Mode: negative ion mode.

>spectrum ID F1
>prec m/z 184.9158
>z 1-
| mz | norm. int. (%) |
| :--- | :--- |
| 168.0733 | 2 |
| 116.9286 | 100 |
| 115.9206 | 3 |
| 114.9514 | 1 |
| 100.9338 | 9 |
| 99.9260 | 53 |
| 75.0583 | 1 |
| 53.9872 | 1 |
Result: Likely inorganic or metal-containing ion. Retention time: 10.0 min. CE 60.

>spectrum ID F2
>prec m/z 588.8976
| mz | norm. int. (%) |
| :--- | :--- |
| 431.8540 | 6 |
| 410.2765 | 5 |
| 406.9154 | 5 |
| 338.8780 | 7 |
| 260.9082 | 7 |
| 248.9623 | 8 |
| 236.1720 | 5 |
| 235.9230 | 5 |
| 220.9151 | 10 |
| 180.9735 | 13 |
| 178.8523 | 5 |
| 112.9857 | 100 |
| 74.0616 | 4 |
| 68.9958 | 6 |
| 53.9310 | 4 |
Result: Likely inorganic or metal-containing ion. Retention time: 9.8 min. CE 60.

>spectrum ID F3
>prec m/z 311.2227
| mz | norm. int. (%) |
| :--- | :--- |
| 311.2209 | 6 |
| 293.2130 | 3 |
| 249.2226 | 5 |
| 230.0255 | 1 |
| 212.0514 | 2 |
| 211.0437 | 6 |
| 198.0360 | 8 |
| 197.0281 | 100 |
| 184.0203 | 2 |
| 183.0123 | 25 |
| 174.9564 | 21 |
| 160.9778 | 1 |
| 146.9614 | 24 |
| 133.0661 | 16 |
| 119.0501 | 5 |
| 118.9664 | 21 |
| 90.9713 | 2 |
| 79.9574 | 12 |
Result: Best ion formula, uncertain: C18H31O4-. Much of the strong signal is not assigned to this ion. The spectrum may be mixed. Retention time: 10.0 min. CE 60.

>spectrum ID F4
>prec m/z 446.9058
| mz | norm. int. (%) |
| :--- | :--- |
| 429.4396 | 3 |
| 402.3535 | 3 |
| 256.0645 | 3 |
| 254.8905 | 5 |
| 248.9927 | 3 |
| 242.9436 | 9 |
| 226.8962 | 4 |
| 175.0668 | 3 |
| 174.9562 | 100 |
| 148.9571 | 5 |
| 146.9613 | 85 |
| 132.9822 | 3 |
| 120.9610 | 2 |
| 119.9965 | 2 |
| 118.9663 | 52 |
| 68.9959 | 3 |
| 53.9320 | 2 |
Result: Likely inorganic or metal-containing ion. Retention time: 9.9 min. CE 60.

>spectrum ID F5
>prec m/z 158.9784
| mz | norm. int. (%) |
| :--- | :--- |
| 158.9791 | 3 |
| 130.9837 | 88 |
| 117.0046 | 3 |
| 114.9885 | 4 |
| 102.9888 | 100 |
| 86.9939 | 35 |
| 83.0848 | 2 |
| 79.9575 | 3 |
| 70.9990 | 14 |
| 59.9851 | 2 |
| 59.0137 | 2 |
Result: Reads as magnesium adduct ion (MgC3H3O6-). Retention time: 9.8 min. CE 60.

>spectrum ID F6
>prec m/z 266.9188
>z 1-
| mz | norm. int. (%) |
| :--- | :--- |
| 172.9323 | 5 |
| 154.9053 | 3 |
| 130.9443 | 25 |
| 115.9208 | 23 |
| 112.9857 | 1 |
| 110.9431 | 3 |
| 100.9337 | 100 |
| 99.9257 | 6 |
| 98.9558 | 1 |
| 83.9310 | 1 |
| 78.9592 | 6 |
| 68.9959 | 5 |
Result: Likely inorganic or metal-containing ion. Retention time: 10.0 min. CE 60.

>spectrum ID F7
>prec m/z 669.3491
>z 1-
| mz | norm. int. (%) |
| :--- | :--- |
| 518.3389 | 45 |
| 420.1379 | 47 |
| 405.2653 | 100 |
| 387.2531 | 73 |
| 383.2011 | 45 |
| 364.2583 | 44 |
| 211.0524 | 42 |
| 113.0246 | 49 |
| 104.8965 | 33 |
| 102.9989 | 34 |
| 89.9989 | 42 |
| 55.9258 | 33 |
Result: The ion is C34H53O13-. This scan alone may not settle the call. Much of the strong signal is not assigned to this ion. Retention time: 9.8 min. CE 60.

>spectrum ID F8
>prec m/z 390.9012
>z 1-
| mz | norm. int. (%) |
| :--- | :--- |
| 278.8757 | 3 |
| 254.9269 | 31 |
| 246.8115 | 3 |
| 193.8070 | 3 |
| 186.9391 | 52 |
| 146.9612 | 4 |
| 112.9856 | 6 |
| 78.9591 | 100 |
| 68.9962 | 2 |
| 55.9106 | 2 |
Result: Likely inorganic or metal-containing ion. Retention time: 9.8 min. CE 60.

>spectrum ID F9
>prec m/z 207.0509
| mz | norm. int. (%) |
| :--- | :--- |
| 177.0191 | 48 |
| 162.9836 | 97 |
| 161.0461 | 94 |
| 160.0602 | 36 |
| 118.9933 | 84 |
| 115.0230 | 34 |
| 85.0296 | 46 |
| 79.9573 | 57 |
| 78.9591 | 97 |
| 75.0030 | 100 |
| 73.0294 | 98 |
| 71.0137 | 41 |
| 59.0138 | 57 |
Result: The ion is C7H11O7-. Much of the strong signal is not assigned to this ion. Retention time: 9.8 min. CE 60.

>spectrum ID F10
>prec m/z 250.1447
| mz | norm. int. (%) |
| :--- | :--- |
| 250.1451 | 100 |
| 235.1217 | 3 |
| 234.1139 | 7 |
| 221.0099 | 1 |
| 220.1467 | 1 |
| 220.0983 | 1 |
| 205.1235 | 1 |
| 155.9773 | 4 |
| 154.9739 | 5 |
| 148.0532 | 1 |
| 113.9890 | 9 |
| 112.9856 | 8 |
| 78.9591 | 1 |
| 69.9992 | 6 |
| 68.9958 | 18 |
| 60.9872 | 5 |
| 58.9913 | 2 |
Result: The ion is C14H20NO3-. Retention time: 9.8 min. CE 60.

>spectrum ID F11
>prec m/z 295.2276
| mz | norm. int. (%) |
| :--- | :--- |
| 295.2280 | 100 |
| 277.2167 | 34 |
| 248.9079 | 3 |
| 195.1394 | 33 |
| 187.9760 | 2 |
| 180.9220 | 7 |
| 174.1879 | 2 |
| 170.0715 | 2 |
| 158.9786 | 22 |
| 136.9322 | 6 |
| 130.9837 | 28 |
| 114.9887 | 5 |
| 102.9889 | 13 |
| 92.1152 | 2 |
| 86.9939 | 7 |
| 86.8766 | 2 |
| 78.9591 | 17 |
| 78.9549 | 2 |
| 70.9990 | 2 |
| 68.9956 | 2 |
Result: Ion C18H31O3-, likely [M-H]- of C18H32O3; structure open. Retention time: 9.9 min. CE 60.

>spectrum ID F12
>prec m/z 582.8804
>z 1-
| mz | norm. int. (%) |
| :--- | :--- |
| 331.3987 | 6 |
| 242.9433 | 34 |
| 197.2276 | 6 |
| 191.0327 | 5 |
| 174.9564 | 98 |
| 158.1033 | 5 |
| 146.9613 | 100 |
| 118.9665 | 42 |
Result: Likely inorganic or metal-containing ion. Retention time: 10.0 min. CE 60.

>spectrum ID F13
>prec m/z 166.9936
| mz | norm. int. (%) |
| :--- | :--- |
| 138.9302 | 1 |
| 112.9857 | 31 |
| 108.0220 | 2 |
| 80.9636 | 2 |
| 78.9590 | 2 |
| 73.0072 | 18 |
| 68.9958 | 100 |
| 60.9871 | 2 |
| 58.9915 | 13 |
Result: Likely Hexafluoro-2-propanol, OC(C(F)(F)F)C(F)(F)F (C3H2F6O, [M-H]-). Retention time: 10.0 min. CE 60.
Assigned peaks: 68.9958 CF3- (C2HF3O lost)
Structure candidates for C3H2F6O [M-H]-, most likely first: Hexafluoro-2-propanol, OC(C(F)(F)F)C(F)(F)F (0.72) | other (0.28)

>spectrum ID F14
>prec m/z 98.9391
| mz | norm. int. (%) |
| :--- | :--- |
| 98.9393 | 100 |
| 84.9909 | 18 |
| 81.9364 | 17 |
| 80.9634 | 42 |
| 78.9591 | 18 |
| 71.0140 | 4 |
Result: Likely inorganic or metal-containing ion. Retention time: 9.9 min. CE 60.

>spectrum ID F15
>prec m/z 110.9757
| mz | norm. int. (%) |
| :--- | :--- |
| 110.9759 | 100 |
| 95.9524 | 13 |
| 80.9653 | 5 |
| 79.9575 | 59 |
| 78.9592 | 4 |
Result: Likely Methyl bisulfate, COS(=O)(=O)O (CH4O4S, [M-H]-). Class: Organic sulfuric acids and derivatives. Retention time: 9.9 min. CE 60.
Assigned peaks: 110.9759 CH3O4S- (precursor) | 80.9653 HO3S- (CH2O lost)
Structure candidates for CH4O4S [M-H]-, most likely first: Methyl bisulfate, COS(=O)(=O)O (0.81) | other (0.19)

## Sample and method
Species: Quercus ilex
Mass spectrometer: Thermo Q Exactive Orbitrap
Material: leaf
Method: negative mode
Time: day 12
Treatment: combined stress (P. cinnamomi inoculation plus drought)
This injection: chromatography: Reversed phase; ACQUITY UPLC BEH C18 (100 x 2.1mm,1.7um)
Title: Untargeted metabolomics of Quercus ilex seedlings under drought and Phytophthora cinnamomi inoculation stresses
